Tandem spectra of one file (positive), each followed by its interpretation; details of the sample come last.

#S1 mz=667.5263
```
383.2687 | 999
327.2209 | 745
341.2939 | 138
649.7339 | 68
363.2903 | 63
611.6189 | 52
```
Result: Ion formula probably C41H72NaO5+. This ion alone may not settle the call. Retention time: 3687 s.

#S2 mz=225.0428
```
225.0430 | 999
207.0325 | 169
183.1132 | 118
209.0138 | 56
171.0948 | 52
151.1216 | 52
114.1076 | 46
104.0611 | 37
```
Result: Reads as siloxane background ion. Estimated probability 0.95. Retention time: 3693 s.

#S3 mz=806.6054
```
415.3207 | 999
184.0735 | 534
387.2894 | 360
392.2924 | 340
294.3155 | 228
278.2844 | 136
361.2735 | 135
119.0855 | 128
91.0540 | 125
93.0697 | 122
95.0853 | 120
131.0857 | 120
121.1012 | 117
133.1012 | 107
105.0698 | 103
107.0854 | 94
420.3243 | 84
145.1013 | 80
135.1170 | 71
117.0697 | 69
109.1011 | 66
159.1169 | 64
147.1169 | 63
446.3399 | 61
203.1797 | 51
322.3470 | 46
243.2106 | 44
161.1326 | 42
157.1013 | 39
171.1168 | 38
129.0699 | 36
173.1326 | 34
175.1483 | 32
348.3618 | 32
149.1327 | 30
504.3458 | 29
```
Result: Ion formula probably C47H85NO7P+. Estimated probability 0.69. Retention time: 3700 s.
Assigned peaks: 91.0540 = C7H7+; 93.0697 = C7H9+; 95.0853 = C7H11+; 105.0698 = C8H9+; 107.0854 = C8H11+; 109.1011 = C8H13+; 117.0697 = C9H9+; 119.0855 = C9H11+; 121.1012 = C9H13+; 131.0857 = C10H11+; 133.1012 = C10H13+; 135.1170 = C10H15+; 145.1013 = C11H13+; 147.1169 = C11H15+; 159.1169 = C12H15+; 161.1326 = C12H17+; 184.0735 = C5H15NO4P+; 203.1797 = C15H23+; 243.2106 = C18H27+; 278.2844 = C19H36N+; 294.3155 = C20H40N+; 322.3470 = C22H44N+; 361.2735 = C23H37O3+; 387.2894 = C25H39O3+; 392.2924 = C20H43NO4P+; 415.3207 = C27H43O3+; 446.3399 = C24H49NO4P+

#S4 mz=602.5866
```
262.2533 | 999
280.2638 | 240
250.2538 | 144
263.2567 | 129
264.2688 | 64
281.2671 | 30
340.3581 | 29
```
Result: Tentatively the lipid Cer 40:2;O2 (C40H77NO3, [M+H-H2O]+). Estimated probability 0.66. Retention time: 3708 s.
Assigned peaks: 250.2538 = C17H32N+; 262.2533 = C18H32N+; 264.2688 = C18H34N+; 280.2638 = C18H34NO+

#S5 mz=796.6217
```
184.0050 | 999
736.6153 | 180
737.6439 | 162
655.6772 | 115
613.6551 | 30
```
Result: Ion formula probably C46H87NO7P+. This scan alone may not settle the call. Some main peaks are unassigned, so the spectrum may be mixed. Retention time: 3715 s.

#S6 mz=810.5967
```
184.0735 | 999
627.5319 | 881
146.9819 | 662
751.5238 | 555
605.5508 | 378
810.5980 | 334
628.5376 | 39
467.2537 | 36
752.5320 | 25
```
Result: Ion formula C44H86NNaO8P+; adduct and structure open. This scan alone may not settle the call. Estimated probability 0.92. Retention time: 3741 s.
Assigned peaks: 146.9819 = C2H5NaO4P+; 605.5508 = C39H73O4+; 751.5238 = C41H77NaO8P+ (loss of C3H9N); 810.5980 = C44H86NNaO8P+ precursor

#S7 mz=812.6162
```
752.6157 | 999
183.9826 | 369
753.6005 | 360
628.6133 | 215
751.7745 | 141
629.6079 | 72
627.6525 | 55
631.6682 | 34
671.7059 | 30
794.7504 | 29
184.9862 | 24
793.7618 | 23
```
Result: Ion formula C46H87NO8P+; adduct and structure open. This scan alone may not settle the call. Retention time: 3745 s.

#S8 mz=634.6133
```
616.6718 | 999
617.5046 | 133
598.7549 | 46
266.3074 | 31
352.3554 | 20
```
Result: Ion formula C41H80NO3+; adduct and structure open. This scan alone may not settle the call. Some main peaks are unassigned, so the spectrum may be mixed. Retention time: 3751 s.

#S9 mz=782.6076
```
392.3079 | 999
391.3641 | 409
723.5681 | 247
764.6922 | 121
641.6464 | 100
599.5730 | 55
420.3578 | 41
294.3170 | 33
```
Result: Ion formula C45H85NO7P+; adduct and structure open. Class: Glycerophospholipids. This scan alone may not settle the call. Estimated probability 0.97. Retention time: 3752 s.
Assigned peaks: 723.5681 = C43H80O6P+ (loss of C2H5NO)

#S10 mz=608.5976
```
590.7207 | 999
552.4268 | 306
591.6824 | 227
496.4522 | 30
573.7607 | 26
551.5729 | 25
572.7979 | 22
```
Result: Ion formula probably C39H78NO3+. Some main peaks are unassigned, so the spectrum may be mixed. Retention time: 3763 s.

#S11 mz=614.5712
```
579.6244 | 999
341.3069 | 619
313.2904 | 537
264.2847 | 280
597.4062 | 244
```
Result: Ion formula C37H76NO5+; adduct and structure open. This scan alone may not settle the call. Some main peaks are unassigned, so the spectrum may be mixed. Retention time: 3782 s.

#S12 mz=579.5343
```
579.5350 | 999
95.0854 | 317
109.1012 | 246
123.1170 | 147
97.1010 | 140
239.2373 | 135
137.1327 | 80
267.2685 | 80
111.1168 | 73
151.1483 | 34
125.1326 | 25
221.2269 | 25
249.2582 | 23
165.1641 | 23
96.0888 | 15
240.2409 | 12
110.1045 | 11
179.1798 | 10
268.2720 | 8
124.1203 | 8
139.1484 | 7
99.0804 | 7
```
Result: Ion formula probably C37H71O4+. Retention time: 3783 s.
Assigned peaks: 95.0854 = C7H11+; 97.1010 = C7H13+; 109.1012 = C8H13+; 111.1168 = C8H15+; 123.1170 = C9H15+; 125.1326 = C9H17+; 137.1327 = C10H17+; 151.1483 = C11H19+; 165.1641 = C12H21+; 221.2269 = C16H29+; 239.2373 = C16H31O+; 249.2582 = C18H33+; 267.2685 = C18H35O+; 579.5350 = C37H71O4+ precursor

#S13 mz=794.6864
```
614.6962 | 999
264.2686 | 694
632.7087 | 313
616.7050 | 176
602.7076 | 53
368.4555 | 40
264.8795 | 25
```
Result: Ion formula probably C48H92NO7+. Retention time: 3787 s.

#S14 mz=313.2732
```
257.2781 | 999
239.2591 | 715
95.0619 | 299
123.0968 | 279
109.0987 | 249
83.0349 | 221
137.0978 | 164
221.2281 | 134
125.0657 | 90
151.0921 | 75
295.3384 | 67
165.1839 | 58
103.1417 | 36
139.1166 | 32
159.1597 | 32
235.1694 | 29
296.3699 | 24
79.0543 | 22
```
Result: Ion formula C19H37O3+; adduct and structure open. This scan alone may not settle the call. Some main peaks are unassigned, so the spectrum may be mixed. Retention time: 3789 s.

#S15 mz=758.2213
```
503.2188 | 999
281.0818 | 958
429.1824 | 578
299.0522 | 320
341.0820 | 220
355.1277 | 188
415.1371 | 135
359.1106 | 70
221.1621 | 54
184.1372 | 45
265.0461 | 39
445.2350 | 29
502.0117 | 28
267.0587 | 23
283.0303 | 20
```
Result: Reads as siloxane background ion. This scan alone may not settle the call. Estimated probability 0.93. Retention time: 3792 s.

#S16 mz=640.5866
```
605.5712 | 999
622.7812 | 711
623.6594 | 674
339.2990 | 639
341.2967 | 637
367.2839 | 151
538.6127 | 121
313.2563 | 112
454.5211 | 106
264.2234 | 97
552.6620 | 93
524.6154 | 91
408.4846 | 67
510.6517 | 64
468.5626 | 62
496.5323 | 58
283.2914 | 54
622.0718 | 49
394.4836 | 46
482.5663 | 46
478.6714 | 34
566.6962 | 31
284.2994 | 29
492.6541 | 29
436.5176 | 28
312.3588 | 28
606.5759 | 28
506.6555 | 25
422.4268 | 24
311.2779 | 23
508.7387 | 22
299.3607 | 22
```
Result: Tentatively the lipid Cer 39:1;O4 (C39H77NO5, [M+H]+). Some main peaks are unassigned, so the spectrum may be mixed. Retention time: 3793 s.

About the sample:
Organism or sample type: Homo sapiens
Instrument: LTQ Orbitrap Velos
Study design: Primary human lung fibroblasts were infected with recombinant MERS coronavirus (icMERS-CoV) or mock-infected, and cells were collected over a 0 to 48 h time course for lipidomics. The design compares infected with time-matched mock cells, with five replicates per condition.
Material: primary lung fibroblasts
Method: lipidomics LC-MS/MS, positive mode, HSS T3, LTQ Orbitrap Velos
Time: 24 h
Treatment: mock infection (no virus)
Title: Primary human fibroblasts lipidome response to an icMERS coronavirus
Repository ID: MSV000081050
